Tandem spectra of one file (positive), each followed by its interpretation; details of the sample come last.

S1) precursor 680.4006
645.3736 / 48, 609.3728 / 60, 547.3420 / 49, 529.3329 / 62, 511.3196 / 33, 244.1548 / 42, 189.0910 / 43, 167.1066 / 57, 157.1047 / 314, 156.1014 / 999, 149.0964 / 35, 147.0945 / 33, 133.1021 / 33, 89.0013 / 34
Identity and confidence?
Small ions: 167.1066 C10H15O2+, 156.1014 C8H14NO2+. tR 6.9 min.

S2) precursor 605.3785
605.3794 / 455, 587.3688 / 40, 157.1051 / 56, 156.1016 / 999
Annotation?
Ion formula probably C33H53N2O8+. Estimated probability 0.56. tR 6.9 min.
Annotated peaks: 156.1016 = C8H14NO2+ | 587.3688 = C33H51N2O7+ loss of H2O | 605.3794 = C33H53N2O8+ (precursor)

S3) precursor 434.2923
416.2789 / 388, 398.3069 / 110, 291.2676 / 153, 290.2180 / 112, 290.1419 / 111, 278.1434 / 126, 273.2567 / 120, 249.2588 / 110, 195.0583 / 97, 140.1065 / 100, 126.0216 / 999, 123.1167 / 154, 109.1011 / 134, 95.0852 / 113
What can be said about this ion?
Small ions: 140.1065 C8H14NO+, 123.1167 C9H15+, 109.1011 C8H13+, 95.0852 C7H11+. tR 7.2 min.

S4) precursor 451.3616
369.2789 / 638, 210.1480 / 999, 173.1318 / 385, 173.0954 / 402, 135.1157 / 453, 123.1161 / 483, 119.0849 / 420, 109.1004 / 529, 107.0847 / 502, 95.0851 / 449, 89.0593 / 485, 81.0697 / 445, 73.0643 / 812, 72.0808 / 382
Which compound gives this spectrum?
Small ions: 173.1318 C13H17+, 123.1161 C9H15+, 119.0849 C9H11+, 109.1004 C8H13+, 107.0847 C8H11+, 95.0851 C7H11+, 89.0593 C4H9O2+, 81.0697 C6H9+, 73.0643 C4H9O+, 72.0808 C4H10N+. tR 7.5 min.

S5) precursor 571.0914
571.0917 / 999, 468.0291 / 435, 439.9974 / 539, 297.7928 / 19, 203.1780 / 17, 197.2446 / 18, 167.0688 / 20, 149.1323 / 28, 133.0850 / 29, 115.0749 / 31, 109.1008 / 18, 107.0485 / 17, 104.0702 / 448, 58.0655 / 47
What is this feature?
Small ions: 149.1323 C11H17+, 115.0749 C6H11O2+, 104.0702 C4H10NO2+. tR 7.5 min.

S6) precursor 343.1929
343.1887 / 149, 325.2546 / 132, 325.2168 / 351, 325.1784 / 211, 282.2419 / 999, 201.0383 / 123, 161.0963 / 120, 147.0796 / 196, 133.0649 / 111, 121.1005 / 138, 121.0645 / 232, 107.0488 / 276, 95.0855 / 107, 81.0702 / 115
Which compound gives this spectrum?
Small ions: 121.1005 C9H13+, 121.0645 C8H9O+, 107.0488 C7H7O+, 95.0855 C7H11+. tR 7.5 min.

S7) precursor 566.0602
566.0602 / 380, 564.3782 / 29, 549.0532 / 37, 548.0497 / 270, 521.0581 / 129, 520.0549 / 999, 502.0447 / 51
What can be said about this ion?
Neutral losses: H2O to 548.0497, CH2O2 to 520.0549. tR 8.0 min.

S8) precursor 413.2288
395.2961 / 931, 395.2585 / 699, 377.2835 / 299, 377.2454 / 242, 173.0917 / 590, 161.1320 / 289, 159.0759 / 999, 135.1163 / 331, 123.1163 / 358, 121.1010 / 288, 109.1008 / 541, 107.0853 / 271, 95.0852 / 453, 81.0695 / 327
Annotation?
Small ions: 173.0917 C7H13N2O3+, 161.1320 C12H17+, 159.0759 C6H11N2O3+, 135.1163 C10H15+, 123.1163 C9H15+, 121.1010 C9H13+, 109.1008 C8H13+, 107.0853 C8H11+, 95.0852 C7H11+, 81.0695 C6H9+. tR 8.4 min.

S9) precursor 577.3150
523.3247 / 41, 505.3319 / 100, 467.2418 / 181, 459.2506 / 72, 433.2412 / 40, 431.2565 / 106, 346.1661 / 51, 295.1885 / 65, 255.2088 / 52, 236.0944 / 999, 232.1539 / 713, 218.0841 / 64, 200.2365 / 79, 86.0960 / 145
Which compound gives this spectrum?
Neutral losses: C6H10O4 to 431.2565. Small ions: 86.0960 C5H12N+. tR 8.4 min.

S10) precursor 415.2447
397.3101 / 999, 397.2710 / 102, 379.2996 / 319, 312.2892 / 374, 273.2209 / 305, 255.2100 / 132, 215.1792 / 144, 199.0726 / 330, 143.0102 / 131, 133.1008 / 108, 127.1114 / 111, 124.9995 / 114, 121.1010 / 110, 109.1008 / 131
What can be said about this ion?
Ion formula probably C18H40O8P+. Another ion of the same compound would help confirm this. tR 8.4 min.

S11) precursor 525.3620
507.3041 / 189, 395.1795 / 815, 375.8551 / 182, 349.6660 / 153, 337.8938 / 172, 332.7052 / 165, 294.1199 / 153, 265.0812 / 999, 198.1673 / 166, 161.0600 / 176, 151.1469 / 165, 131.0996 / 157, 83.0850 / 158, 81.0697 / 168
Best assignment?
Ion formula probably C26H53O10+. Another ion of the same compound would help confirm this. tR 8.6 min.

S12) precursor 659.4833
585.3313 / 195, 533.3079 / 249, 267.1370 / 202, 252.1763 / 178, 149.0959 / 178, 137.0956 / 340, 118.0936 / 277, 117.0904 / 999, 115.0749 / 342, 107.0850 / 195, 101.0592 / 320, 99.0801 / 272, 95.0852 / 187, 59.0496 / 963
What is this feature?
Small ions: 149.0959 C10H13O+, 137.0956 C9H13O+, 117.0904 C6H13O2+, 115.0749 C6H11O2+, 107.0850 C8H11+, 101.0592 C5H9O2+, 99.0801 C6H11O+, 95.0852 C7H11+. tR 8.7 min.

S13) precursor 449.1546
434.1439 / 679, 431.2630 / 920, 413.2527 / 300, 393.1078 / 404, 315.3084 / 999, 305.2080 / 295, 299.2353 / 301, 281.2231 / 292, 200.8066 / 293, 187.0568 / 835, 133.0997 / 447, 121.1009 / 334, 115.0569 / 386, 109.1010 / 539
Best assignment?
Small ions: 121.1009 C9H13+, 109.1010 C8H13+. tR 8.8 min.

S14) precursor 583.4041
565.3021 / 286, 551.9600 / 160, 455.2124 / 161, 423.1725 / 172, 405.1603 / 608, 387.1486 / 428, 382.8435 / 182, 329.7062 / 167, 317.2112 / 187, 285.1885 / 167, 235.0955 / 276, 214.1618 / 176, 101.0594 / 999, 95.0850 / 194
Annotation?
Ion formula probably C29H59O11+. Another ion of the same compound would help confirm this. tR 8.9 min.

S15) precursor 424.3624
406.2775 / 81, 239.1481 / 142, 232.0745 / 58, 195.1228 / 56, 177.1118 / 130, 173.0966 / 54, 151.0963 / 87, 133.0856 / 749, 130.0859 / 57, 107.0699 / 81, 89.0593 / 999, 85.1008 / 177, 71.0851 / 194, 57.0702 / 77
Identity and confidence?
Likely Laureth-5, CCCCCCCCCCCCOCCOCCOCCOCCOCCO or a close isomer (C22H46O6, [M+NH4]+). Likely class: Organooxygen compounds. Estimated probability 0.78. tR 9.6 min.
Ranked candidates for C22H46O6 [M+NH4]+: 0.78 Laureth-5, CCCCCCCCCCCCOCCOCCOCCOCCOCCO | 0.22 not listed
Annotated peaks: 57.0702 = C4H9+ | 71.0851 = C5H11+ | 85.1008 = C6H13+ | 107.0699 = C4H11O3+ | 151.0963 = C6H15O4+ | 195.1228 = C8H19O5+ | 239.1481 = C10H23O6+

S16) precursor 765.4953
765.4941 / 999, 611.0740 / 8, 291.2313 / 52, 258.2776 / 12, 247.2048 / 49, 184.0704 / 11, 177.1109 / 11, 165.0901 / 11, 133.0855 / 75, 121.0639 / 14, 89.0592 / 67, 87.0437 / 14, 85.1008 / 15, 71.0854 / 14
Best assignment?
Small ions: 133.0855 C6H13O3+, 89.0592 C4H9O2+, 87.0437 C4H7O2+, 85.1008 C6H13+, 71.0854 C5H11+. tR 9.7 min.

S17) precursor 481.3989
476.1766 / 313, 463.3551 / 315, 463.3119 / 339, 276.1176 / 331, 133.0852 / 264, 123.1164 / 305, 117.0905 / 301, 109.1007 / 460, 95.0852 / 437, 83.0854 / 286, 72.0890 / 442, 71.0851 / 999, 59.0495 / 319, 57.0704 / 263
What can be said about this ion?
Small ions: 133.0852 C6H13O3+, 123.1164 C9H15+, 117.0905 C6H13O2+, 109.1007 C8H13+, 95.0852 C7H11+, 83.0854 C6H11+, 71.0851 C5H11+. tR 10.6 min.

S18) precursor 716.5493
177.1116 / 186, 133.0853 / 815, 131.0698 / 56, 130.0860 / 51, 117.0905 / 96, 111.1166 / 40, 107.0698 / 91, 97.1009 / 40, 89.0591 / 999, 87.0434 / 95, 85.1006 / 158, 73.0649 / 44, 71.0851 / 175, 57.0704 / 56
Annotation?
Tentatively CCCCCCCCCCCCCCOCCOCCOCCOCCOCCOCCOCCOCCOCCOCCOCCO or a related isomer (C36H74O12, [M+NH4]+). Likely class: Organooxygen compounds. Estimated probability 0.53. tR 10.6 min.
Ranked candidates for C36H74O12 [M+NH4]+: 0.39 CCCCCCCCCCCCCCOCCOCCOCCOCCOCCOCCOCCOCCOCCOCCOCCO | 0.61 not listed
Annotated peaks: 57.0704 = C4H9+ | 71.0851 = C5H11+ | 73.0649 = C4H9O+ | 85.1006 = C6H13+ | 87.0434 = C4H7O2+ | 89.0591 = C4H9O2+ | 97.1009 = C7H13+ | 107.0698 = C4H11O3+ | 111.1166 = C8H15+ | 117.0905 = C6H13O2+ | 131.0698 = C6H11O3+ | 133.0853 = C6H13O3+ | 177.1116 = C8H17O4+

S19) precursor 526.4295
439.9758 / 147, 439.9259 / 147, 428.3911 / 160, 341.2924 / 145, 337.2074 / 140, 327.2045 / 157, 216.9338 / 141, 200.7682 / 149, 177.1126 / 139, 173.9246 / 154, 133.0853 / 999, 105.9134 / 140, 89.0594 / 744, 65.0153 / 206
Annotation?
Tentatively CCCCCCCCCCCCCOCCOCCOCCOCCOCCOCCOCCO or a related isomer (C27H56O8, [M+NH4]+). This scan alone may not settle the call. Estimated probability 0.63. tR 11.0 min.
Ranked candidates for C27H56O8 [M+NH4]+: 0.63 CCCCCCCCCCCCCOCCOCCOCCOCCOCCOCCOCCO | 0.03 CC(C)CCCCCCCCCCOCCOCCOCCOCCOCCOCCOCCO | 0.34 not listed

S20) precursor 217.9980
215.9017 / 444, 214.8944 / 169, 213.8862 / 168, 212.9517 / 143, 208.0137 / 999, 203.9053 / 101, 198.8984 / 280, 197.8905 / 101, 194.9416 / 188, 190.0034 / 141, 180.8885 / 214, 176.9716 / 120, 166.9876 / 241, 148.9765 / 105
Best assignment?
Likely inorganic or metal-containing ion. Estimated probability 0.80. tR 14.2 min.

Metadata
Source given for the study: environmental samples
MS platform: LTQ Orbitrap Elite
Method: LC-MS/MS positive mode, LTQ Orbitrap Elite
Site: Imperial Beach
Latitude and longitude as deposited: 32.58 N, 117.13 W
Material: aerosol
Setting: coastal air
Project: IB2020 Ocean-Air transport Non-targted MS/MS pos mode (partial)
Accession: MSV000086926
